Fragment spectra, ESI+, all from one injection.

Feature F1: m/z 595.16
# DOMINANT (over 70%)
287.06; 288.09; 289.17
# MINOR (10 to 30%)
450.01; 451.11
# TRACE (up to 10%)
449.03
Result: Best ion formula, uncertain: C27H31O15+. A better scan would help confirm this. (p = 0.88).

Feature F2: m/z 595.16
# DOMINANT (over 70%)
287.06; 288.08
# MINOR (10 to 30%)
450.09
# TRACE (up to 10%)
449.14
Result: [M]+ of C27H31O15; a weak lead is Cyanidin-3-O-rutinoside, CC1OC(OCC2OC(Oc3cc4c(O)cc(O)cc4[o+]c3-c3ccc(O)c(O)c3)C(O)C(O)C2O)C(O)C(O)C1O or something close to it. A better scan would help confirm this. (p = 0.57).
Ranked candidates for C27H31O15 [M]+: Cyanidin-3-O-rutinoside, CC1OC(OCC2OC(Oc3cc4c(O)cc(O)cc4[o+]c3-c3ccc(O)c(O)c3)C(O)C(O)C2O)C(O)C(O)C1O: 0.57; none of these: 0.43

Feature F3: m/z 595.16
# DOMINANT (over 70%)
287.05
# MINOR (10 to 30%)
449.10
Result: [M]+ of C27H31O15; a weak lead is Cyanidin-3-O-rutinoside, CC1OC(OCC2OC(Oc3cc4c(O)cc(O)cc4[o+]c3-c3ccc(O)c(O)c3)C(O)C(O)C2O)C(O)C(O)C1O or something close to it. A better scan would help confirm this. (p = 0.61).
Ranked candidates for C27H31O15 [M]+: Cyanidin-3-O-rutinoside, CC1OC(OCC2OC(Oc3cc4c(O)cc(O)cc4[o+]c3-c3ccc(O)c(O)c3)C(O)C(O)C2O)C(O)C(O)C1O: 0.43; none of these: 0.57

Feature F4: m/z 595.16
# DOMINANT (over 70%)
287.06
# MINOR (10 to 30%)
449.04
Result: Best ion formula, uncertain: C27H31O15+. (p = 0.52).

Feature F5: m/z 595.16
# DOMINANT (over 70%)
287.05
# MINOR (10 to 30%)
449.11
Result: The ion is C27H31O15+. A better scan would help confirm this.

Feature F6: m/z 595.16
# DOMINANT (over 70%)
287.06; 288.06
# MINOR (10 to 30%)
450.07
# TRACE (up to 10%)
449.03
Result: Best ion formula, uncertain: C27H31O15+. (p = 0.72).

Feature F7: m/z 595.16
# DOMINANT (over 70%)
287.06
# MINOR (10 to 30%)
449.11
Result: The ion is C27H31O15+. Likely class: Flavonoids. (p = 1.00).

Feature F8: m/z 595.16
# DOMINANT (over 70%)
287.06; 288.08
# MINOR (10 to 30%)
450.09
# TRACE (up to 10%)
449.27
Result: Best ion formula, uncertain: C27H31O15+.

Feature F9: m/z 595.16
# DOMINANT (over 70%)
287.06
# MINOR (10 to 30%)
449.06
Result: Best ion formula, uncertain: C27H31O15+. A better scan would help confirm this. (p = 0.75).

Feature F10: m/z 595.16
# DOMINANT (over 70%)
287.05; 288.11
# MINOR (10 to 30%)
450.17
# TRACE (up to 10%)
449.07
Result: Best ion formula, uncertain: C27H31O15+. (p = 0.52).

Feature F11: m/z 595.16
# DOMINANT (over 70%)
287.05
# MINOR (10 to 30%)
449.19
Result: Best ion formula, uncertain: C27H31O15+. (p = 0.52).

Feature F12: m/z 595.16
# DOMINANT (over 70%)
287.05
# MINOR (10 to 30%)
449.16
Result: The ion is C27H31O15+. Likely class: Flavonoids. A better scan would help confirm this. (p = 0.98).

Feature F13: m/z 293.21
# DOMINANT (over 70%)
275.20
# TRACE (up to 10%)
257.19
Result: Best ion formula, uncertain: C18H29O3+.

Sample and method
Acquired on: LTQ-FT
